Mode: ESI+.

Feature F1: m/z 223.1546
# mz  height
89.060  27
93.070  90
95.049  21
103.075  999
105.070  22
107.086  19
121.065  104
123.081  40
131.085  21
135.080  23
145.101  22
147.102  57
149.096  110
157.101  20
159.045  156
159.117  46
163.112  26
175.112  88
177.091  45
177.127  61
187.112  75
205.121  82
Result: Likely Tetraglyme, COCCOCCOCCOCCOC or a close isomer (C10H22O5, [M+H]+). RT = 2.0 min.
Peaks: 93.070 = C7H9+; 103.075 = C5H11O2+; 121.065 = C8H9O+; 147.102 = C7H15O3+
Possible structures for C10H22O5 [M+H]+ (probability): Tetraglyme, COCCOCCOCCOCCOC 49%; something else 51%

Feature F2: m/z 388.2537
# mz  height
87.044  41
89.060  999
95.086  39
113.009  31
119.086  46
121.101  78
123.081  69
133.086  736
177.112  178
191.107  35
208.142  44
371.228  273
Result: Likely Octaethylene glycol, OCCOCCOCCOCCOCCOCCOCCOCCO (C16H34O9, [M+NH4]+). Likely class: Organooxygen compounds. RT = 2.0 min.
Peaks: 87.044 = C4H7O2+; 89.060 = C4H9O2+; 119.086 = C9H11+; 121.101 = C9H13+; 123.081 = C8H11O+; 133.086 = C6H13O3+; 177.112 = C8H17O4+; 371.228 = C16H35O9+
Possible structures for C16H34O9 [M+NH4]+ (probability): Octaethylene glycol, OCCOCCOCCOCCOCCOCCOCCOCCO 89%; something else 11%

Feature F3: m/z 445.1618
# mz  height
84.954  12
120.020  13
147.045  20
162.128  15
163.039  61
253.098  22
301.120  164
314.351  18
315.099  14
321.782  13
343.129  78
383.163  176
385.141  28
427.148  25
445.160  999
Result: C17H30N2NaO8S+; most likely C17H30N2O8S as [M+Na]+. No structure assigned. Another ion of the same compound would help confirm this. RT = 2.0 min.
Peaks: 147.045 = C9H7O2+; 162.128 = C11H16N+; 163.039 = C9H7O3+; 253.098 = C10H18N2NaO2S+; 315.099 = C11H20N2NaO5S+; 343.129 = C13H24N2NaO5S+; 383.163 = C16H28N2NaO5S+; 385.141 = C15H26N2NaO6S+; 445.160 = C17H30N2NaO8S+ precursor

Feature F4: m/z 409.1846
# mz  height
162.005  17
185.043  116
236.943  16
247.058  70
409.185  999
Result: Ion formula C16H34KO9+; adduct and structure open. Another ion of the same compound would help confirm this. RT = 2.0 min

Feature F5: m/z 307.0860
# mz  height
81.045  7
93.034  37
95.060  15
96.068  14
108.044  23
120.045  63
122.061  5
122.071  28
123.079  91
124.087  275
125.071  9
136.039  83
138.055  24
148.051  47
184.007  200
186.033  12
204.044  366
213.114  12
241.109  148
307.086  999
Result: Likely Cc1cc(C)nc(NS(=O)(=O)c2ccc(NC=O)cc2)n1 (C13H14N4O3S, [M+H]+). Likely class: Benzene and substituted derivatives. RT = 2.0 min.
Peaks: 93.034 = C6H5O+; 95.060 = C5H7N2+; 108.044 = C6H6NO+; 120.045 = C7H6NO+; 122.071 = C6H8N3+; 123.079 = C6H9N3+•; 124.087 = C6H10N3+; 136.039 = C7H6NO2+; 138.055 = C7H8NO2+; 148.051 = C7H6N3O+; 184.007 = C7H6NO3S+; 204.044 = C6H10N3O3S+; 241.109 = C13H13N4O+; 307.086 = C13H15N4O3S+ precursor
Possible structures for C13H14N4O3S [M+H]+ (probability): Cc1cc(C)nc(NS(=O)(=O)c2ccc(NC=O)cc2)n1 73%; something else 27%

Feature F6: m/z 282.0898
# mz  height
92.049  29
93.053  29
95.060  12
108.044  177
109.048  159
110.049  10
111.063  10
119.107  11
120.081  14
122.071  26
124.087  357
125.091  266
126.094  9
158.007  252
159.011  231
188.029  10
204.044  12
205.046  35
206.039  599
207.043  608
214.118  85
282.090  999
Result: By mass alone: 124.087 C6H10N3+, 108.044 C6H6NO+. RT = 2.0 min

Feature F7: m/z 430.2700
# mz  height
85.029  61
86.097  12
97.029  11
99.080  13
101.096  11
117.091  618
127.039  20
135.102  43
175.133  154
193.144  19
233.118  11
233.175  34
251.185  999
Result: Candidate ion formulas, none certain: C20H42NNaO5P+ (score 0.18, explains 100%). By mass alone: 117.091 C6H13O2+, 85.029 C4H5O2+. RT = 2.1 min

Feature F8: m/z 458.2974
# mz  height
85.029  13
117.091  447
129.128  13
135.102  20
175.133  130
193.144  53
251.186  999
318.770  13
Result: Candidate ion formulas, none certain: C20H44NO10+ (score 0.56, explains 96%). Top candidate: [M+NH4]+ of C20H40O10. If C20H44NO10+: main product ions: 251.186 C12H27O5+, 193.144 C9H21O4+, 175.133 C9H19O3+, 117.091 C6H13O2+. RT = 2.1 min

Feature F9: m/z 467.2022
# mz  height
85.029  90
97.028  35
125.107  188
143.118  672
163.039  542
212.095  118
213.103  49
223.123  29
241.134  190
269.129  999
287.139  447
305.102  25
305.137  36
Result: Candidate ion formulas, none certain: C22H31N2O9+ (score 0.56, explains 97%). Top candidate: [M+H]+ of C22H30N2O9. If C22H31N2O9+: main product ions: 287.139 C16H19N2O3+, 269.129 C16H17N2O2+, 241.134 C15H17N2O+, 213.103 C13H13N2O+, 163.039 C9H7O3+, 143.118 C7H15N2O+, 125.107 C7H13N2+, 85.029 C4H5O2+. Precursor loses C6H12O6 to 287.139. RT = 2.2 min

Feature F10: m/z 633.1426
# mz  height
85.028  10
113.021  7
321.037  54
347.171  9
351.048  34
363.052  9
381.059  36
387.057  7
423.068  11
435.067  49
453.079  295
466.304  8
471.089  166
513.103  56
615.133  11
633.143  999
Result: Tentatively Lutonarin, O=c1cc(-c2ccc(O)c(O)c2)oc2cc(OC3OC(CO)C(O)C(O)C3O)c(C3OC(CO)C(O)C(O)C3O)c(O)c12 or a related isomer (C27H30O16, [M+Na]+). Likely class: Flavonoids. RT = 2.2 min.
Peaks: 321.037 = C16H10NaO6+; 351.048 = C17H12NaO7+; 435.067 = C21H16NaO9+; 453.079 = C21H18NaO10+; 471.089 = C21H20NaO11+; 633.143 = C27H30NaO16+ precursor
Possible structures for C27H30O16 [M+Na]+ (probability): Lutonarin, O=c1cc(-c2ccc(O)c(O)c2)oc2cc(OC3OC(CO)C(O)C(O)C3O)c(C3OC(CO)C(O)C(O)C3O)c(O)c12 20%; Meloside L, O=c1cc(-c2ccc(O)c(O)c2)oc2cc(O)c(C3OC(CO)C(O)C(O)C3OC3OC(CO)C(O)C(O)C3O)c(O)c12 6%; 2''-O-Galactopyranosylorientin, O=c1cc(-c2ccc(O)c(O)c2)oc2c(C3OC(CO)C(O)C(O)C3OC3OC(CO)C(O)C(O)C3O)c(O)cc(O)c12 4%; something else 70%

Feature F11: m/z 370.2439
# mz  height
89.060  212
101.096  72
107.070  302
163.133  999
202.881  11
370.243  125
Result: Candidate ion formulas, none certain: C16H36NO8+ (score 0.83, explains 96%). Top candidate: [M+NH4]+ of C16H32O8. If C16H36NO8+: fragment formulas: 163.133 C8H19O3+, 107.070 C4H11O3+, 101.096 C6H13O+, 89.060 C4H9O2+. RT = 2.2 min

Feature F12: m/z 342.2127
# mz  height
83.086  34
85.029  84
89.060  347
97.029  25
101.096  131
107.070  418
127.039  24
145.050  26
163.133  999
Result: Likely CCCCOCCOCCOC1OC(CO)C(O)C(O)C1O or a close isomer (C14H28O8, [M+NH4]+). Likely class: Organooxygen compounds. RT = 2.2 min.
Peaks: 85.029 = C4H5O2+; 89.060 = C4H9O2+; 101.096 = C6H13O+; 107.070 = C4H11O3+; 163.133 = C8H19O3+
Possible structures for C14H28O8 [M+NH4]+ (probability): CCCCOCCOCCOC1OC(CO)C(O)C(O)C1O 74%; something else 26%

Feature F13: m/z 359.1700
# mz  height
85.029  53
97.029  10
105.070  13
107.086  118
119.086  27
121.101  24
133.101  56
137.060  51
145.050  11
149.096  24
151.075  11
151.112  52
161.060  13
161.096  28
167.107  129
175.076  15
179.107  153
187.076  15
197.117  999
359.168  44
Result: C17H27O8+; most likely C17H26O8 as [M+H]+. No structure assigned. This scan alone may not settle the call. RT = 2.2 min.
Peaks: 85.029 = C4H5O2+; 107.086 = C8H11+; 133.101 = C10H13+; 137.060 = C8H9O2+; 151.112 = C10H15O+; 167.107 = C10H15O2+; 179.107 = C11H15O2+; 197.117 = C11H17O3+; 359.168 = C17H27O8+ precursor

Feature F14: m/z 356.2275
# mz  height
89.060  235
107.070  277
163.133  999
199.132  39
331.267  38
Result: Best ion formula, uncertain: C15H34NO8+. RT = 2.2 min.
Peaks: 89.060 = C4H9O2+; 107.070 = C4H11O3+; 163.133 = C8H19O3+

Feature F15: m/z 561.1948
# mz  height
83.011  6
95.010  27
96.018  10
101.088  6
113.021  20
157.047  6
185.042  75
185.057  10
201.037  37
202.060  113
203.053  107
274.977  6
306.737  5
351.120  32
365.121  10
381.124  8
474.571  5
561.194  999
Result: Tentatively COc1cc(C(OC2OC(CO)C(O)C(O)C2O)C(CO)Oc2ccc(C=CCO)cc2OC)ccc1O or a related isomer (C26H34O12, [M+Na]+). Likely class: Organooxygen compounds. RT = 2.2 min.
Peaks: 83.011 = C2H4NaO2+; 95.010 = C3H4NaO2+; 113.021 = C3H6NaO3+; 157.047 = C5H10NaO4+; 185.042 = C6H10NaO5+; 185.057 = C10H10NaO2+; 201.037 = C6H10NaO6+; 202.060 = C10H11NaO3+•; 203.053 = C6H12NaO6+; 351.120 = C19H20NaO5+; 365.121 = C16H22NaO8+; 561.194 = C26H34NaO12+ precursor
Possible structures for C26H34O12 [M+Na]+ (probability): COc1cc(C(OC2OC(CO)C(O)C(O)C2O)C(CO)Oc2ccc(C=CCO)cc2OC)ccc1O 23%; COc1ccc(C(OC2OC(CO)C(O)C(O)C2O)C(CO)Oc2ccc(C=CCO)cc2OC)cc1O 10%; Citrusin A, COc1cc(C=CCO)ccc1OC(CO)C(O)c1ccc(OC2OC(CO)C(O)C(O)C2O)c(OC)c1 6%; COc1cc(C(O)C(COC2OC(CO)C(O)C(O)C2O)Oc2ccc(C=CCO)cc2OC)ccc1O 5%; something else 56%

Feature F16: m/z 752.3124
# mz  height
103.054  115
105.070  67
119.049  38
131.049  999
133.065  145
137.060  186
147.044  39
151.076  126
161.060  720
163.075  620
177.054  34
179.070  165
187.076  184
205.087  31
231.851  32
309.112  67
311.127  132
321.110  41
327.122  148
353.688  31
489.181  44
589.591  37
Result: C36H50NO16+; most likely C36H46O16 as [M+NH4]+. No structure assigned. Likely class: Lignan glycosides. RT = 2.3 min.
Peaks: 103.054 = C8H7+; 105.070 = C8H9+; 131.049 = C9H7O+; 133.065 = C9H9O+; 137.060 = C8H9O2+; 151.076 = C9H11O2+; 161.060 = C10H9O2+; 163.075 = C10H11O2+; 179.070 = C10H11O3+; 187.076 = C12H11O2+; 309.112 = C19H17O4+; 311.127 = C19H19O4+; 327.122 = C19H19O5+; 489.181 = C18H33O15+

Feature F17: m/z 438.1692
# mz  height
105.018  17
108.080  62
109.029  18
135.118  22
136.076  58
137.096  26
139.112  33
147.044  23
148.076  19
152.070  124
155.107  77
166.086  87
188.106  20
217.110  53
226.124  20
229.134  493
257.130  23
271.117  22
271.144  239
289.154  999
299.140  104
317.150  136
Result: Candidate ion formulas, none certain: C20H28N3O6S+ (score 0.24, explains 95%). By mass alone: 155.107 C9H15O2+, 136.076 C8H10NO+, 108.080 C7H10N+. RT = 2.3 min

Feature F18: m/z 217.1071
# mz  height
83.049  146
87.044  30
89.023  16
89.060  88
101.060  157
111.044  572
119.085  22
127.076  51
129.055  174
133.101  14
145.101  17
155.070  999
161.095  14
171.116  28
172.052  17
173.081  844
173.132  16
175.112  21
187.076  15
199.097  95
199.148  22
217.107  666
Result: Tentatively Lactone G (AA-DEG), O=C1CCCCC(=O)OCCOCCO1 (C10H16O5, [M+H]+). RT = 2.3 min.
Peaks: 83.049 = C5H7O+; 89.060 = C4H9O2+; 101.060 = C5H9O2+; 111.044 = C6H7O2+; 127.076 = C7H11O2+; 129.055 = C6H9O3+; 155.070 = C8H11O3+; 173.081 = C8H13O4+; 199.097 = C10H15O4+; 217.107 = C10H17O5+ precursor
Possible structures for C10H16O5 [M+H]+ (probability): Lactone G (AA-DEG), O=C1CCCCC(=O)OCCOCCO1 62%; something else 38%

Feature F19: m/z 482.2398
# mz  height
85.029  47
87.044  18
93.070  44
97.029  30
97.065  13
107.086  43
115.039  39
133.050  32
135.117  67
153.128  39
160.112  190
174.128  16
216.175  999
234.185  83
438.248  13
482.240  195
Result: Best ion formula, uncertain: C24H36NO9+. RT = 2.3 min.
Peaks: 85.029 = C4H5O2+; 93.070 = C7H9+; 107.086 = C8H11+; 135.117 = C10H15+; 160.112 = C11H14N+; 216.175 = C15H22N+; 234.185 = C15H24NO+; 482.240 = C24H36NO9+ precursor

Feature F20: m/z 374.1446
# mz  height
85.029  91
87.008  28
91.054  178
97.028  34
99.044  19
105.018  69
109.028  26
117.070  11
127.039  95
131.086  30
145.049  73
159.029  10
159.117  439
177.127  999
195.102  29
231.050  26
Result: Tentatively O=C(O)CC(=O)OCC1OC(OCc2ccccc2)C(O)C(O)C1O or a related isomer (C16H20O9, [M+NH4]+). RT = 2.4 min.
Peaks: 85.029 = C4H5O2+; 91.054 = C7H7+; 105.018 = C3H5O4+; 127.039 = C6H7O3+; 145.049 = C6H9O4+; 159.117 = C12H15+; 177.127 = C12H17O+
Possible structures for C16H20O9 [M+NH4]+ (probability): O=C(O)CC(=O)OCC1OC(OCc2ccccc2)C(O)C(O)C1O 64%; something else 36%

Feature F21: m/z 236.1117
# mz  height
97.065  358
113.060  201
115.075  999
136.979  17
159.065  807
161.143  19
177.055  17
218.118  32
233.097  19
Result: C9H18NO6+; most likely C9H14O6 as [M+NH4]+. No structure assigned. RT = 2.4 min.
Peaks: 97.065 = C6H9O+; 113.060 = C6H9O2+; 115.075 = C6H11O2+; 159.065 = C7H11O4+
Possible structures for C9H14O6 [M+NH4]+ (probability): triacetin, CC(=O)OCC(COC(C)=O)OC(C)=O 22%; something else 78%

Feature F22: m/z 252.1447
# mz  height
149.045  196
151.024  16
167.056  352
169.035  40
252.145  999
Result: Reads as siloxane background ion. RT = 2.4 min

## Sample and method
Sample origin: Cucumis melo
Mass spectrometer: q-exactive
Material: leaf
Treatment: untreated seeds (control)
Time: 45 days plant
Study: Bacterized plants 2 - control and 3610
MassIVE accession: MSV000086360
